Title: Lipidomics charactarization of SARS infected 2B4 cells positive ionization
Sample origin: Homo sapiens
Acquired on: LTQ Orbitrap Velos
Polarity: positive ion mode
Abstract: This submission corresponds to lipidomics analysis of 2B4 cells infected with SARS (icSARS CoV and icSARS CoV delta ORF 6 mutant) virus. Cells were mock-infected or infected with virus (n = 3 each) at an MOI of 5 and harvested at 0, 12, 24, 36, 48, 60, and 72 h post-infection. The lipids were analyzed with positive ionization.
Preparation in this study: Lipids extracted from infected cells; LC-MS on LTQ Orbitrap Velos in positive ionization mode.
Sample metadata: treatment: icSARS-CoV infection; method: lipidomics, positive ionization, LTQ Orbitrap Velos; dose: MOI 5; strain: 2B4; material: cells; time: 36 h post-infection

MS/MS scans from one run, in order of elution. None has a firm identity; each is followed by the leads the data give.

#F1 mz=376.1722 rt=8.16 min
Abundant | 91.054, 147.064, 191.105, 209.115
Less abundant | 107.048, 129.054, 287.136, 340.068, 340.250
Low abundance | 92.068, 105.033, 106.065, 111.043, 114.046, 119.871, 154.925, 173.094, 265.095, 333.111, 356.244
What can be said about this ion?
Fragments: 209.115 C12H17O3+, 191.105 C12H15O2+, 91.054 C7H7+. Likely formula C20H22O6 ([M+NH4]+, ion C20H26NO6+).
Possible structures for C20H22O6 [M+NH4]+ (probability): OCC(O)C1OC(c2ccccc2)OC2COC(c3ccccc3)OC21 13%; OC1COC(c2ccccc2)OC1C(O)C1COC(c2ccccc2)O1 8%; OCC1OC(c2ccccc2)OC2C(CO)OC(c3ccccc3)OC12 8%; OC(C1COC(c2ccccc2)O1)C(O)C1COC(c2ccccc2)O1 7%; OC1COC(c2ccccc2)OC(C2COC(c3ccccc3)O2)C1O 5%; other 59%

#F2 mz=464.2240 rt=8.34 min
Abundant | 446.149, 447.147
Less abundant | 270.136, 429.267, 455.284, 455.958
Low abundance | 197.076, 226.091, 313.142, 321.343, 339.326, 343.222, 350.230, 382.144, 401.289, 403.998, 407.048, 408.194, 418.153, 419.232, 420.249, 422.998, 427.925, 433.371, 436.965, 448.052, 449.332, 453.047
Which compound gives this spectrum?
Ion formula probably C24H34NO8+. This scan alone may not settle the call. Much of the strong signal is not assigned to this ion.

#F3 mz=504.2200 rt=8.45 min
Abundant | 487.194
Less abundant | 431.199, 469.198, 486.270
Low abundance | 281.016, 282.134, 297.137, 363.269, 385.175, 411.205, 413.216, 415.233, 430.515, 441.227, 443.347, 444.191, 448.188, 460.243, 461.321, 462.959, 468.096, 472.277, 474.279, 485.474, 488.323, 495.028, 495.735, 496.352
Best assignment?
Ion formula probably C27H30N5O5+.

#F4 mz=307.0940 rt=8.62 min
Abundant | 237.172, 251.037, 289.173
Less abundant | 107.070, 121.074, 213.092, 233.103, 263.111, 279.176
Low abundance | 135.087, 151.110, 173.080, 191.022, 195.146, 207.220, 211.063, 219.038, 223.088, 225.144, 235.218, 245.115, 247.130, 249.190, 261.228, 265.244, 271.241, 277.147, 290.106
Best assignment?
The ion is C19H15O4+. This scan alone may not settle the call. Much of the strong signal is not assigned to this ion.

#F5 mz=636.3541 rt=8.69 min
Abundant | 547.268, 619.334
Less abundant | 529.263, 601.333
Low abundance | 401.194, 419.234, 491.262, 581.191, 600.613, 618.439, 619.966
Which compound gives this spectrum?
The ion is C30H54NO13+. This scan alone may not settle the call.

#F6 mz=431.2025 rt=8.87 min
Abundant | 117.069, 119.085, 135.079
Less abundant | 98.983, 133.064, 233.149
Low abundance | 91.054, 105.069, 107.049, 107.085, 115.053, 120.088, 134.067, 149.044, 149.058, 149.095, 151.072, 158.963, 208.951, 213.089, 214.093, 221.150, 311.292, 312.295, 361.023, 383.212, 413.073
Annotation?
Ion formula probably C24H31O7+.

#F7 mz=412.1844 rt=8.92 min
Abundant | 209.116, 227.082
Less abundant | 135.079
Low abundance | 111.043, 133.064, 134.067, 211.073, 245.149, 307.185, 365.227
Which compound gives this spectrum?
Peaks explained: 227.082 C12H16ClO2+, 209.116 C12H17O3+, 135.079 C9H11O+. Likely CC(C)(c1ccc(OCC(O)CO)cc1)c1ccc(OCC(O)CCl)cc1 (C21H27ClO5, [M+NH4]+). Likely class: Benzene and substituted derivatives.
Possible structures for C21H27ClO5 [M+NH4]+ (probability): CC(C)(c1ccc(OCC(O)CO)cc1)c1ccc(OCC(O)CCl)cc1 83%; other 17%

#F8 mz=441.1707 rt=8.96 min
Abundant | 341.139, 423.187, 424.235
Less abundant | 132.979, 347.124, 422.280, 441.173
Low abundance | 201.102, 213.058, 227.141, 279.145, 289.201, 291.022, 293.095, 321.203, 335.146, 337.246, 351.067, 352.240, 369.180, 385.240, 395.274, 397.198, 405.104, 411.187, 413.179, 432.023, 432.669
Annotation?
Ion formula probably C21H29O10+. This scan alone may not settle the call. Much of the strong signal is not assigned to this ion.

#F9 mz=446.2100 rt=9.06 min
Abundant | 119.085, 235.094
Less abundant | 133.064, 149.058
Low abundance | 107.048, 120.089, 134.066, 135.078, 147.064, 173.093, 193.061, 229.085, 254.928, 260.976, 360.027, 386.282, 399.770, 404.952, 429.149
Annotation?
By mass alone: 147.064 C6H11O4+, 119.085 C9H11+.

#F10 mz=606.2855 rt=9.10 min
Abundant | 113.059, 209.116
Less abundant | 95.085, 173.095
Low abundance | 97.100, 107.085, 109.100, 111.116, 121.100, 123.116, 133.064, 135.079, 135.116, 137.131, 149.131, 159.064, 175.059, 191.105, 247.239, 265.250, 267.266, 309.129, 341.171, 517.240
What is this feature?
Peaks explained: 209.116 C12H17O3+, 113.059 C6H9O2+. Likely formula C31H40O11 ([M+NH4]+, ion C31H44NO11+). Likely class: Benzene and substituted derivatives.

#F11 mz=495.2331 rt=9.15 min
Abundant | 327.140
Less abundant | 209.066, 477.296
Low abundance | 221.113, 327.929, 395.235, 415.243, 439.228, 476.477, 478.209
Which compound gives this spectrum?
The ion is C29H35O7+. This scan alone may not settle the call. Much of the strong signal is not assigned to this ion.

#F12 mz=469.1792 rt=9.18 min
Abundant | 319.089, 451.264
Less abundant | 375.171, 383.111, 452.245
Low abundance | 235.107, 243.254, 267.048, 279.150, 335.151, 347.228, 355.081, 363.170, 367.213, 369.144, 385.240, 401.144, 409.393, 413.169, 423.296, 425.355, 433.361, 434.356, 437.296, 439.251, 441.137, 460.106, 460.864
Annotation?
Ion formula probably C24H30NaO8+. Much of the strong signal is not assigned to this ion.

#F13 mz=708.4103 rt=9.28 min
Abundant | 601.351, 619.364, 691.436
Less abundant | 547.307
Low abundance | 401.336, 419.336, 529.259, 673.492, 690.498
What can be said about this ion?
The ion is C34H62NO14+. This scan alone may not settle the call. Much of the strong signal is not assigned to this ion.

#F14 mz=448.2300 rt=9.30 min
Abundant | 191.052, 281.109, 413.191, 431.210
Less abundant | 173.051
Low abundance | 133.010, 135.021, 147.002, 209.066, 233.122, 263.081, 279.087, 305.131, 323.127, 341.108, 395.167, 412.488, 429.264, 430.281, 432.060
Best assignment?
The ion is C24H34NO7+. This scan alone may not settle the call. Much of the strong signal is not assigned to this ion.

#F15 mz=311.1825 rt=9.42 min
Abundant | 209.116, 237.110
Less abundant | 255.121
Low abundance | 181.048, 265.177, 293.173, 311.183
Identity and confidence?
Assigned ions: 293.173 C17H25O4+, 255.121 C13H19O5+, 237.110 C13H17O4+, 209.116 C12H17O3+. Likely formula C17H26O5 ([M+H]+, ion C17H27O5+).

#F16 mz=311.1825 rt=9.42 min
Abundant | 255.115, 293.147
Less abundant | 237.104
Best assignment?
Ion formula probably C17H27O5+. This scan alone may not settle the call. Much of the strong signal is not assigned to this ion.

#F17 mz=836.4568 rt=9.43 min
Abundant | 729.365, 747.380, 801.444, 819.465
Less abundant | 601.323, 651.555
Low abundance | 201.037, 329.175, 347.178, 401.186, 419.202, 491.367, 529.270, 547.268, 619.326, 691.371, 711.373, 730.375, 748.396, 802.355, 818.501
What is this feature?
Ion formula probably C40H70NO17+. This scan alone may not settle the call.

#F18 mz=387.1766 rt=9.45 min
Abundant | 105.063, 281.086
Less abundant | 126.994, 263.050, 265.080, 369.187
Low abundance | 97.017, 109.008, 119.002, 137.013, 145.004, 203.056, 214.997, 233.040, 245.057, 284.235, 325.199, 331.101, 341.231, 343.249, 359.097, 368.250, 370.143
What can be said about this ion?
Ion formula probably C22H27O6+. This scan alone may not settle the call. Much of the strong signal is not assigned to this ion.

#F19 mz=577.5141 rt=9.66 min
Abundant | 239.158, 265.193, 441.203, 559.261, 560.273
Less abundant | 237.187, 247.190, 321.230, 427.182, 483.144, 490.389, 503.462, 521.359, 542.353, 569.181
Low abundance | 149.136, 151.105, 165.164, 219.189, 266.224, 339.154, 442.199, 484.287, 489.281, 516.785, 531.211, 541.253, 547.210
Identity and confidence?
The ion is C37H69O4+. This scan alone may not settle the call.
